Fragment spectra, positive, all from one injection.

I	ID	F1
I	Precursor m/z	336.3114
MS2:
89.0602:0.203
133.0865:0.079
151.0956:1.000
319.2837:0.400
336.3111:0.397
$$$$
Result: [M+NH4]+ of C18H38O4; probably Triethylene Glycol Monododecyl Ether, CCCCCCCCCCCCOCCOCCOCCO or a near isomer. Class: Organooxygen compounds. Observed at 114 s.
Peak formulas, by exact mass: 151.0956 C6H15O4+ | 319.2837 C18H39O4+ (loss of NH3) | 336.3111 C18H42NO4+ (precursor)
Candidates for C18H38O4 [M+NH4]+, with the chance of each: Triethylene Glycol Monododecyl Ether, CCCCCCCCCCCCOCCOCCOCCO 0.80 | 2-[2-[2-(10-methylundecoxy)ethoxy]ethoxy]ethanol, CC(C)CCCCCCCCCOCCOCCOCCO 0.03 | none of these 0.17

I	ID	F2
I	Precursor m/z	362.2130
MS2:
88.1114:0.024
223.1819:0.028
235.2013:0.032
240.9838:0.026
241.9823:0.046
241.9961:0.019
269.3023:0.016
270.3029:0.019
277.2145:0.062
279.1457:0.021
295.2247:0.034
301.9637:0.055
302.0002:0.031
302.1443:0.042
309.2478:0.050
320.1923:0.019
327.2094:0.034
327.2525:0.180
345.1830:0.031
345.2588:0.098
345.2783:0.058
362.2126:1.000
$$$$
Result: The ion is C19H33NNaO2S+. Another ion of the same compound would help confirm this. Observed at 114 s.

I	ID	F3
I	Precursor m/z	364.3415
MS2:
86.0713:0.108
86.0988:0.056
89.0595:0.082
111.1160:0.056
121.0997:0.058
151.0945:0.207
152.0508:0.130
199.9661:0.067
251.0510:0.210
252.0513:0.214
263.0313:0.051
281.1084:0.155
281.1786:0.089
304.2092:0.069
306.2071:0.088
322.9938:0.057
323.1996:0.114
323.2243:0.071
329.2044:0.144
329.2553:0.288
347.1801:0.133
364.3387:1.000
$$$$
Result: Small ions: 111.1160 C8H15+, 89.0595 C4H9O2+. Possible markers: 89.0595 (polyethylene glycol unit). Observed at 114 s.

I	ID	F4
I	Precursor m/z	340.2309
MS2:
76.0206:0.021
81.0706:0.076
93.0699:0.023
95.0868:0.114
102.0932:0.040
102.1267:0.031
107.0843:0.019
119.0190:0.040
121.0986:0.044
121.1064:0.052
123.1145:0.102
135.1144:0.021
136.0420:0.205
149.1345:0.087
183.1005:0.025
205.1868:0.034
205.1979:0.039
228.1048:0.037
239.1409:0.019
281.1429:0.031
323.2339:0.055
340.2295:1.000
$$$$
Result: Small ions: 93.0699 C7H9+, 81.0706 C6H9+. Observed at 116 s.

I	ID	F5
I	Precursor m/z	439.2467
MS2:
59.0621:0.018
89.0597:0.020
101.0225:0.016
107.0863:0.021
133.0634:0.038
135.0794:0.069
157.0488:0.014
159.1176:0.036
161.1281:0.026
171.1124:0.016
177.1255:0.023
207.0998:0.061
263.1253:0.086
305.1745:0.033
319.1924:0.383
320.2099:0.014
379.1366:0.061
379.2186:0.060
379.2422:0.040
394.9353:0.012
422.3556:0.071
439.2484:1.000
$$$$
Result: Small ions: 159.1176 C12H15+, 107.0863 C8H11+, 89.0597 C4H9O2+. Observed at 117 s.

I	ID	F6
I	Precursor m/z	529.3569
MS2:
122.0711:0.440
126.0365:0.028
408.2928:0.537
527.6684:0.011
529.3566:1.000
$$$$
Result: C30H49N4O2S+; most likely C30H49N4O2S as [M]+. No structure assigned. Observed at 117 s.
Peak formulas, by exact mass: 122.0711 C6H8N3+ | 126.0365 C6H8NS+ | 408.2928 C24H42NO2S+ | 529.3566 C30H49N4O2S+ (precursor)
Candidates for C30H49N4O2S [M]+, with the chance of each: CCCCCCCCC=CCCCCCCCC(=O)OCCc1sc[n+](Cc2cnc(C)nc2N)c1C (in silico) 0.14 | none of these 0.86

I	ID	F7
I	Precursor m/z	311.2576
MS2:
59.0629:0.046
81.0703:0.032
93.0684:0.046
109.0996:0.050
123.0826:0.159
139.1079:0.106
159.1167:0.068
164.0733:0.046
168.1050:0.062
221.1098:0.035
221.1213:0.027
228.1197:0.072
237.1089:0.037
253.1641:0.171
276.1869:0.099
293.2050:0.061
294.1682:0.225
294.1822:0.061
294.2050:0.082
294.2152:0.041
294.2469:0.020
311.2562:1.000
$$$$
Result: Tentative composition C19H35O3+. This scan alone may not settle the call. Observed at 121 s.

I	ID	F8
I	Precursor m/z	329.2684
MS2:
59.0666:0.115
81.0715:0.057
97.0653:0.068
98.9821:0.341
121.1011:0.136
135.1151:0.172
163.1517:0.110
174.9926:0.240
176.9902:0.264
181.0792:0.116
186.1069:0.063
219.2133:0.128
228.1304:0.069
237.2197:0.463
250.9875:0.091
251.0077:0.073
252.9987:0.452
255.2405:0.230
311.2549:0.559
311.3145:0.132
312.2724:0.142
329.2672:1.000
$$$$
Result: The ion is C19H37O4+. This scan alone may not settle the call. Observed at 121 s.

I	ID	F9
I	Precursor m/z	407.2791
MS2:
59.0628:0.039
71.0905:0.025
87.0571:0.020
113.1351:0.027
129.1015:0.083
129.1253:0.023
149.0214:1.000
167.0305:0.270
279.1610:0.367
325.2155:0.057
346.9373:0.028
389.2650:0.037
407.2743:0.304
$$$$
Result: The ion is C24H39O5+. Another ion of the same compound would help confirm this. Much of the strong signal is not assigned to this ion. Observed at 122 s.

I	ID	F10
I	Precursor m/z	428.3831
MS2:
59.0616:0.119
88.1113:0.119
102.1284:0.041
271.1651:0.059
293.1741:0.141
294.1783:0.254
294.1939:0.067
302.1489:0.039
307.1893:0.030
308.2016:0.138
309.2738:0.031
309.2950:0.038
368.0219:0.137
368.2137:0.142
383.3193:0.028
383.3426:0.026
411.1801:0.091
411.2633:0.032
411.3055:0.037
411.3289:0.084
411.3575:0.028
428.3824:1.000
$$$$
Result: Mass differences fit NH3 to 411.3575. Small ions: 102.1284 C6H16N+, 88.1113 C5H14N+. Observed at 125 s.

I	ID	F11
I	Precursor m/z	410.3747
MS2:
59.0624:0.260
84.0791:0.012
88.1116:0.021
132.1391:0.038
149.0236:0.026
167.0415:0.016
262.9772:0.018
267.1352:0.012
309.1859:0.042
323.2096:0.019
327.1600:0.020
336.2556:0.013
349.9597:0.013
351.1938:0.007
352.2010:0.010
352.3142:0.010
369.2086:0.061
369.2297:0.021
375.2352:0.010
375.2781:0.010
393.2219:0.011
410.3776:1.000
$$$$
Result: Small ions: 132.1391 C7H18NO+, 88.1116 C5H14N+. Observed at 127 s.

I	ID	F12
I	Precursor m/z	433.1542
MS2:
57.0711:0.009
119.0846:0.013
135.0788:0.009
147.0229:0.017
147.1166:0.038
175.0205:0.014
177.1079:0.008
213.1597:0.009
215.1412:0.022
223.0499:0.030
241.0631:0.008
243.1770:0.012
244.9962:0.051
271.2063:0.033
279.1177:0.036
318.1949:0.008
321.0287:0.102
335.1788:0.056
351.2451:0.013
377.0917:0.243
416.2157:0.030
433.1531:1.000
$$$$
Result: Mass differences fit C4H8 to 377.0917, H3PO4 to 335.1788. Small ions: 147.1166 C11H15+. Candidate ion formulas, none certain: C24H27NaO4P+ (79% of fragment height). Observed at 129 s.

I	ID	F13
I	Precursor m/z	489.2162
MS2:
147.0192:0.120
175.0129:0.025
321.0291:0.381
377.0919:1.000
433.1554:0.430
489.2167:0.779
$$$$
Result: Tentative composition C23H39O7P2+. Another ion of the same compound would help confirm this. Observed at 130 s.
Peak formulas, by exact mass: 321.0291 C11H15O7P2+ | 377.0919 C15H23O7P2+ | 433.1554 C19H31O7P2+ (loss of C4H8) | 489.2167 C23H39O7P2+ (precursor)

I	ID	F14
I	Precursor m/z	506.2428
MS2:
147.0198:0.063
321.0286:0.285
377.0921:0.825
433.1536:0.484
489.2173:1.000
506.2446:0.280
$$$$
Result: C23H42NO7P2+; most likely C23H38O7P2 as [M+NH4]+. No structure assigned. Observed at 130 s.
Peak formulas, by exact mass: 147.0198 C5H8O3P+ | 321.0286 C11H15O7P2+ | 377.0921 C15H23O7P2+ | 433.1536 C19H31O7P2+ (loss of C4H11N) | 489.2173 C23H39O7P2+ (loss of NH3) | 506.2446 C23H42NO7P2+ (precursor)
Candidates for C23H38O7P2 [M+NH4]+, with the chance of each: CC(C)(C)c1cc(C(C)(C)C)c(OP2OCC3(CO2)COP(=O)(O)OC3)c(C(C)(C)C)c1 (in silico) 0.18 | none of these 0.82

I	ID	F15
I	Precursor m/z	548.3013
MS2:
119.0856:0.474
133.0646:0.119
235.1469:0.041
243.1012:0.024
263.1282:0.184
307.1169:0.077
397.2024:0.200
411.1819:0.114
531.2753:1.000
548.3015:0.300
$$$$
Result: C33H42NO6+; most likely C33H38O6 as [M+NH4]+. No structure assigned. Observed at 131 s.
Peak formulas, by exact mass: 119.0856 C9H11+ | 133.0646 C9H9O+ | 235.1469 C18H19+ | 263.1282 C15H19O4+ | 307.1169 C16H19O6+ | 397.2024 C24H29O5+ | 411.1819 C24H27O6+ | 531.2753 C33H39O6+ (loss of NH3) | 548.3015 C33H42NO6+ (precursor)

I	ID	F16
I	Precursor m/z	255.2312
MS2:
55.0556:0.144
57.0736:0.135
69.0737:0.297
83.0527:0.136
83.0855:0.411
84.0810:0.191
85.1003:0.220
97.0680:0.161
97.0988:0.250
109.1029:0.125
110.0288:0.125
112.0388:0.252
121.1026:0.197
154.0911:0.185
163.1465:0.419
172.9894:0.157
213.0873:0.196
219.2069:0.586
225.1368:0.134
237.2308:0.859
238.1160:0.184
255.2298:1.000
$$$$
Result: Small ions: 85.1003 C6H13+, 83.0855 C6H11+. Observed at 132 s.

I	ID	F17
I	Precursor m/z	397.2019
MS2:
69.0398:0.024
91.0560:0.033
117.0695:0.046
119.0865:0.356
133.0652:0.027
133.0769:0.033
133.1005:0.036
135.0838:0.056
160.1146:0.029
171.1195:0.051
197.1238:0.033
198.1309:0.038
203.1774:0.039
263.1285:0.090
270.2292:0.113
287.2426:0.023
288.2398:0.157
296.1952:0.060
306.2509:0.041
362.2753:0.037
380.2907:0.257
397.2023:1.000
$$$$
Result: Tentative composition C24H29O5+. This scan alone may not settle the call. Observed at 132 s.

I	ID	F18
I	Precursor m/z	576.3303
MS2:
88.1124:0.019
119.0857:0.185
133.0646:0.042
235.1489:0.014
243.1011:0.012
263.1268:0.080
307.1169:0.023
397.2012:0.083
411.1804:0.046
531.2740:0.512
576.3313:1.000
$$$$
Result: Mass differences fit C2H7N to 531.2740. Small ions: 119.0857 C9H11+. Candidate ion formulas, none certain: C28H51NO9P+ (95% of fragment height). Observed at 132 s.

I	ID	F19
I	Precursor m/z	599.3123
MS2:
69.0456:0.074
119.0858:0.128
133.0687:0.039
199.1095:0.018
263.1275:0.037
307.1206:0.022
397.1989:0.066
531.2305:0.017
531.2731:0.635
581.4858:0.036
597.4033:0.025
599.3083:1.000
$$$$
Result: Small ions: 119.0858 C9H11+, 69.0456 C3H5N2+. Observed at 133 s.

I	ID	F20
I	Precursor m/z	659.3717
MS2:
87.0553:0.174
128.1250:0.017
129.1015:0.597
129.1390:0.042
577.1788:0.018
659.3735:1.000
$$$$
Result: Small ions: 129.1390 C7H17N2+, 87.0553 C3H7N2O+. Observed at 133 s.

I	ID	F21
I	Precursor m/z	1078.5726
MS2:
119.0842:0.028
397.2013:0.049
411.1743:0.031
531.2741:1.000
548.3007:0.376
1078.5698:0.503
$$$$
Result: Tentative composition C66H80NO12+. Another ion of the same compound would help confirm this. Much of the strong signal is not assigned to this ion. Observed at 134 s.

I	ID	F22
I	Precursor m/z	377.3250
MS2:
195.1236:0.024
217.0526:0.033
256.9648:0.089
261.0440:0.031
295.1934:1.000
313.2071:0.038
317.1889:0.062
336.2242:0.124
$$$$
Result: Tentative composition C21H45O5+. This scan alone may not settle the call. Observed at 137 s.

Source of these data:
Sample origin: Homo sapiens
Material: HuH-7_Lok liver cell line cells
Treatment: BSA-oleate
Dose: 200 µM oleate for 24 h
Strain: HuH-7_Lok
Genotype: PPP1R3B knockdown (shRNA)
Medium: delipidated serum DMEM
Data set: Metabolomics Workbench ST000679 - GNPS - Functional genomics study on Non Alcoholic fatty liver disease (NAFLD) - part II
